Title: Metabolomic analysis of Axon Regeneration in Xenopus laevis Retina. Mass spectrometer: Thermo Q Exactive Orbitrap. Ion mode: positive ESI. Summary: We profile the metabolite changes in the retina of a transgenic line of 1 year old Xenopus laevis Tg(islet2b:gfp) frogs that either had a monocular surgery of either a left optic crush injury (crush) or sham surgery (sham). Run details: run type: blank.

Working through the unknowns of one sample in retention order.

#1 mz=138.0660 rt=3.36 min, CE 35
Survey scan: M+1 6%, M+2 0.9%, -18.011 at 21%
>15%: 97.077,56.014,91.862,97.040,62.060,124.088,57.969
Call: Ion formula probably C6H8N3O+. The call may need more than this one scan.

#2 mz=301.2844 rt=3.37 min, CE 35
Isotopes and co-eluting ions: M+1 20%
<15%: 301.284 [C17H37N2O2+ (precursor)],60.081 [C3H10N+],89.060,284.178,98.976,69.070,83.086,200.023,140.002,71.086,97.102,57.071,85.102
>15%: 240.232 [C15H30NO+ (loss of C2H7NO)]
Call: Likely lauramidopropyl dimethylamine oxide, CCCCCCCCCCCC(=O)NCCC[N+](C)(C)[O-] or a close isomer (C17H36N2O2, [M+H]+).
Ranked candidates for C17H36N2O2 [M+H]+: lauramidopropyl dimethylamine oxide, CCCCCCCCCCCC(=O)NCCC[N+](C)(C)[O-]: 0.74; something else: 0.26

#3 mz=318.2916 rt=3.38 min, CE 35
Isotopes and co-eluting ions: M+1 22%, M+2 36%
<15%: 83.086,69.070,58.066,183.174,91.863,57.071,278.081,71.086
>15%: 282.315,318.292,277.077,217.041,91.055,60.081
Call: Precursor loses HCl to 282.315. By mass alone: 91.055 C7H7+, 83.086 C6H11+, 69.070 C5H9+, 60.081 C3H10N+, 58.066 C3H8N+. No formula scored well. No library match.

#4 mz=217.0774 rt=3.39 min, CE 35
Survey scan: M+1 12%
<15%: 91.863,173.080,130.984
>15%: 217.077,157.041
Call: Ion formula probably C13H14OP+.

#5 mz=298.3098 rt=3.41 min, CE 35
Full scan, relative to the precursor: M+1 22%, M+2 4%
<15%: 60.081 [C3H10N+],95.086 [C7H11+],71.086 [C5H11+],57.071 [C4H9+],87.045,81.070 [C6H9+],71.050 [C4H7O+],83.086 [C6H11+],85.102 [C6H13+],109.101 [C8H13+],69.070 [C5H9+],97.101 [C7H13+]
>15%: 298.310 [C19H40NO+ (precursor)],239.236 [C16H31O+ (loss of C3H9N)]
Call: C19H40NO+; most likely C19H40NO as [M]+. No structure assigned.
Ranked candidates for C19H40NO [M]+: CCCCCCCCCCCCC(=O)CCC[N+](C)(C)C (in silico): 0.15; trimethyl(5-oxohexadecyl)azanium, CCCCCCCCCCCC(=O)CCCC[N+](C)(C)C: 0.05; something else: 0.80

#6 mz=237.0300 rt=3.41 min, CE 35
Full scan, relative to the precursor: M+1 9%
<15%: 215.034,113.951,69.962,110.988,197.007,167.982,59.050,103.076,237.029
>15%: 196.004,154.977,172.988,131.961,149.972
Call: Likely inorganic or metal-containing ion.

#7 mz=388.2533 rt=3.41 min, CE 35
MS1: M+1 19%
<15%: 295.074,311.051,130.086,91.055 [C7H7+],87.044 [C4H7O2+],347.080,201.037,248.154,196.220,323.788
>15%: 89.060 [C4H9O2+ from *CCOCCO],133.086 [C6H13O3+ from *CCOCCOCCO],371.227 [C16H35O9+ (loss of NH3)],177.112 [C8H17O4+ from *CCOCCOCCOCCO]
Call: [M+NH4]+ of C16H34O9, probably Octaethylene glycol, OCCOCCOCCOCCOCCOCCOCCOCCO.
Ranked candidates for C16H34O9 [M+NH4]+: Octaethylene glycol, OCCOCCOCCOCCOCCOCCOCCOCCO: 0.88; something else: 0.12

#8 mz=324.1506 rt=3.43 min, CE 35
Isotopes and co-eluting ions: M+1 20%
<15%: 219.057,201.046
>15%: 279.093 [C18H16OP+ (loss of C2H7N)]
Call: Ion formula probably C20H23NOP+.

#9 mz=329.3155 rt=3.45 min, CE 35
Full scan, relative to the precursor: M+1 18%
<15%: 57.071,71.086,95.086,85.102
>15%: 268.263 [C17H34NO+ (loss of C2H7NO)],329.316 [C19H41N2O2+ (precursor)]
Call: Likely N,N-dimethyl-3-(tetradecanoylamino)propan-1-amine oxide, CCCCCCCCCCCCCC(=O)NCCC[N+](C)(C)[O-] or a close isomer (C19H40N2O2, [M+H]+). Likely class: Fatty Acyls.
Ranked candidates for C19H40N2O2 [M+H]+: N,N-dimethyl-3-(tetradecanoylamino)propan-1-amine oxide, CCCCCCCCCCCCCC(=O)NCCC[N+](C)(C)[O-]: 0.78; something else: 0.22

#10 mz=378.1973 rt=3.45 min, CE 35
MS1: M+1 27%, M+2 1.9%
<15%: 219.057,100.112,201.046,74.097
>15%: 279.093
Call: By mass alone: 100.112 C6H14N+. Tentative formulas, best first: C23H25FN3O+ (score 0.09, explains 100%). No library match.

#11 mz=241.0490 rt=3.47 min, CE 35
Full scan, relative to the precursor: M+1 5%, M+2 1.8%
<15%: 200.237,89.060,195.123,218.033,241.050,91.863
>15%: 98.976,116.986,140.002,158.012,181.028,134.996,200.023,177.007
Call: Reads as calcium adduct ion (CaC8H13N2O4+).

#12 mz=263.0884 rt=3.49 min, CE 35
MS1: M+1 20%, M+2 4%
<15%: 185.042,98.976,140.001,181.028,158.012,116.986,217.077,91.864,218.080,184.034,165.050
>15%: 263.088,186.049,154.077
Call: Precursor loses C6H6 to 185.042. Tentative formulas, best first: C18H15S+ (score 0.40, explains 38%). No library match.

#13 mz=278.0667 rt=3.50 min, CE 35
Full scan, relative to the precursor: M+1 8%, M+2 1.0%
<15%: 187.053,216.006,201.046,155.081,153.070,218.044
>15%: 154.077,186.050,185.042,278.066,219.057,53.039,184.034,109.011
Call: By mass alone: 53.039 C4H5+. No formula scored well. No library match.

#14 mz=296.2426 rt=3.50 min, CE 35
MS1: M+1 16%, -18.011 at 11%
<15%: 175.133,87.044 [C4H7O2+],57.034 [C3H5O+],279.093,101.096,100.076,158.117,193.143,135.101,218.044,273.028
>15%: 59.050 [C3H7O+],251.185 [C12H27O5+ (loss of C2H7N)],117.091 [C6H13O2+]
Call: Ion formula probably C14H34NO5+.
Ranked candidates for C14H30O5 [M+NH4]+: CCOCC(C)OCC(C)OCC(C)OCC(C)O: 0.27; 2-[2-[2-(2-ethoxypropoxy)propoxy]propoxy]propan-1-ol, CCOC(C)COC(C)COC(C)COC(C)CO: 0.08; CCOCCCOCCCOCCCOCCCO (in silico): 0.03; something else: 0.62

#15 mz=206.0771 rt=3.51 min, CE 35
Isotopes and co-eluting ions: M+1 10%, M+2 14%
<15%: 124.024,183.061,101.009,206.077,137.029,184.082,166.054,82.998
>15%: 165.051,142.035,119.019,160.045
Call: Reads as magnesium adduct ion (MgC8H12N3O2+).

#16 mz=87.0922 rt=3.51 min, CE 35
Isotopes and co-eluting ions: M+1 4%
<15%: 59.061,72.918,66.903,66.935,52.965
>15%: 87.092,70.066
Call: Precursor loses NH3 to 70.066. Tentative formulas, best first: C4H11N2+ (score 0.83, explains 63%). Top candidate: [M+H]+ of C4H10N2. Under C4H11N2+: main product ions: 70.066 C4H8N+, 59.061 C2H7N2+. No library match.

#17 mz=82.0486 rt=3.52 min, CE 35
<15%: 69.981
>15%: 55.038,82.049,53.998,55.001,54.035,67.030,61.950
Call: Precursor loses HCN to 55.038. No formula scored well. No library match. The spectrum may be mixed.

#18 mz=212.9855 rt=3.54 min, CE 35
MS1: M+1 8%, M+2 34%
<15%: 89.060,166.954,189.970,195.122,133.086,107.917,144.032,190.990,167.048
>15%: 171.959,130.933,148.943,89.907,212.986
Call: Likely inorganic or metal-containing ion.

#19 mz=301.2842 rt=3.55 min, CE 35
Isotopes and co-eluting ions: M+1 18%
<15%: 183.174,57.071,95.086,109.101,71.086,60.081,85.102,58.066,83.086
>15%: 240.232 [C15H30NO+ (loss of C2H7NO)],301.284 [C17H37N2O2+ (precursor)]
Call: Likely lauramidopropyl dimethylamine oxide, CCCCCCCCCCCC(=O)NCCC[N+](C)(C)[O-] or a close isomer (C17H36N2O2, [M+H]+). Likely class: Fatty Acyls.
Ranked candidates for C17H36N2O2 [M+H]+: lauramidopropyl dimethylamine oxide, CCCCCCCCCCCC(=O)NCCC[N+](C)(C)[O-]: 0.77; something else: 0.23

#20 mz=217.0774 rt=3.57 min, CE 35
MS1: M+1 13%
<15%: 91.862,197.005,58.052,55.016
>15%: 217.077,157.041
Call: Ion formula probably C13H14OP+. This scan alone may not settle the call.

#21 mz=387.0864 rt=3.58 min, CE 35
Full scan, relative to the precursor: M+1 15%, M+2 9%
<15%: 294.054 [C18H14S2+•],324.095 [C23H16S+•],233.008 [C12H9OS2+],278.076,324.764,325.207,335.389,271.735
>15%: 387.086 [C24H19OS2+ (precursor)],201.037 [C12H9OS+],294.070,310.047 [C18H14OS2+•],186.050 [C12H10S+•],185.041 [C12H9S+]
Call: [M]+ of C24H19OS2; best candidate, uncertain: [4-(benzenesulfinyl)phenyl]-diphenylsulfanium, O=S(c1ccccc1)c1ccc([S+](c2ccccc2)c2ccccc2)cc1.
Ranked candidates for C24H19OS2 [M]+: [4-(benzenesulfinyl)phenyl]-diphenylsulfanium, O=S(c1ccccc1)c1ccc([S+](c2ccccc2)c2ccccc2)cc1: 0.61; O=[S+](c1ccccc1)(c1ccccc1)c1ccc(Sc2ccccc2)cc1: 0.04; something else: 0.35

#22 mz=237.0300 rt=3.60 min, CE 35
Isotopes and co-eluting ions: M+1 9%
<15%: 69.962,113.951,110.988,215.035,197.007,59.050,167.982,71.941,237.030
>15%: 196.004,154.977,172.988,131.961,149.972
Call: Likely inorganic or metal-containing ion.

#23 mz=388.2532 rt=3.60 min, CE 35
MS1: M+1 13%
<15%: 130.086,347.080,311.051,295.074,91.863,91.055 [C7H7+],287.044,327.201 [C14H31O8+ from *OCCOCCOCCOCCOCCOCCOCCO],343.046,283.175
>15%: 89.060 [C4H9O2+ from *CCOCCO],133.086 [C6H13O3+ from *CCOCCOCCO],371.227 [C16H35O9+ (loss of NH3)],177.112 [C8H17O4+ from *CCOCCOCCOCCO]
Call: [M+NH4]+ of C16H34O9, probably Octaethylene glycol, OCCOCCOCCOCCOCCOCCOCCOCCO.
Ranked candidates for C16H34O9 [M+NH4]+: Octaethylene glycol, OCCOCCOCCOCCOCCOCCOCCOCCO: 0.88; something else: 0.12

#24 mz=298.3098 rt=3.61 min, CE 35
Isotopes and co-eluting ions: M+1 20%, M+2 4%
<15%: 239.236 [C16H31O+ (loss of C3H9N)],60.081 [C3H10N+],95.086 [C7H11+],87.045,71.086 [C5H11+],81.070 [C6H9+],57.071 [C4H9+],67.055 [C5H7+],85.102 [C6H13+],59.050 [C3H7O+],109.101 [C8H13+],71.050 [C4H7O+],83.086 [C6H11+]
>15%: 298.310 [C19H40NO+ (precursor)]
Call: C19H40NO+; most likely C19H40NO as [M]+. No structure assigned.
Ranked candidates for C19H40NO [M]+: CCCCCCCCCCCCC(=O)CCC[N+](C)(C)C (in silico): 0.15; trimethyl(5-oxohexadecyl)azanium, CCCCCCCCCCCC(=O)CCCC[N+](C)(C)C: 0.05; something else: 0.80

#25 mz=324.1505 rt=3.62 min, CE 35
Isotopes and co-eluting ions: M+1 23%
<15%: 201.046
>15%: 279.093 [C18H16OP+ (loss of C2H7N)],219.057
Call: Ion formula probably C20H23NOP+.

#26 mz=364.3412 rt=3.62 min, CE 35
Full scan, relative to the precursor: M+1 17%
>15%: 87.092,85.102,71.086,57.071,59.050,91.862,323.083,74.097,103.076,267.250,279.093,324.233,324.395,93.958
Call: Ion formula probably C20H46NO4+. The call may need more than this one scan. Some main peaks are unassigned, so the spectrum may be mixed.

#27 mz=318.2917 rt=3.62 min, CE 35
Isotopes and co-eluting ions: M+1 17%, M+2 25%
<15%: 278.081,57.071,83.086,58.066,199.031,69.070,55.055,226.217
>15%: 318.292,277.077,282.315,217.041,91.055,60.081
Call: Precursor loses HCl to 282.315. By mass alone: 91.055 C7H7+, 83.086 C6H11+, 69.070 C5H9+, 60.081 C3H10N+, 58.066 C3H8N+, 57.071 C4H9+, 55.055 C4H7+. No formula scored well. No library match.

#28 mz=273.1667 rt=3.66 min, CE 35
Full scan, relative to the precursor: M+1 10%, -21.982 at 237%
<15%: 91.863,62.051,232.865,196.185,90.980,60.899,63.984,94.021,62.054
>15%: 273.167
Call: Ion formula C12H26NaO5+; adduct and structure open. This ion alone may not settle the call.

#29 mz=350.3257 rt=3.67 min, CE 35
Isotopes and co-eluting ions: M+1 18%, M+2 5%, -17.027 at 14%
<15%: 193.143 [C9H21O4+],333.299 [C19H41O4+ (loss of NH3)],251.185,83.086 [C6H11+],141.164 [C10H21+],151.096 [C6H15O4+]
>15%: 74.097,100.112,85.102 [C6H13+],277.077,71.086 [C5H11+],59.050 [C3H7O+],117.091 [C6H13O2+],57.071 [C4H9+]
Call: Ion formula probably C19H44NO4+.
